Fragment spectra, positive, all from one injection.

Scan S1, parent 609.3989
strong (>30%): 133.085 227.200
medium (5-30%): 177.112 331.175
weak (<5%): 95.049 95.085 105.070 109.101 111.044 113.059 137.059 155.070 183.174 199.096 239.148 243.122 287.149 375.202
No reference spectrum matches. Tentative formulas, best first: C34H57O9+ (score 0.43, explains 97%). tR 12.0 min.

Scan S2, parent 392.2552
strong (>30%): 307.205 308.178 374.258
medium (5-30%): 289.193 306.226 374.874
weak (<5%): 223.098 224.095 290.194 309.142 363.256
Composition C21H34N3O4+; not identified further. This scan alone may not settle the call. tR 11.8 min.

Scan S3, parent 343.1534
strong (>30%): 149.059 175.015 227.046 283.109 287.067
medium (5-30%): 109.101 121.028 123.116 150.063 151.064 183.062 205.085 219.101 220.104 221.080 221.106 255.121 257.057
Likely calcium adduct ion: CaC14H27N2O5+. tR 11.9 min.

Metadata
Organism: Homo sapiens
MS platform: LTQ Orbitrap Velos
This injection: time: 24 h; method: lipidomics LC-MS/MS, HSST3 column, positive mode; treatment: mock infection (control); material: primary lung fibroblasts
Dataset: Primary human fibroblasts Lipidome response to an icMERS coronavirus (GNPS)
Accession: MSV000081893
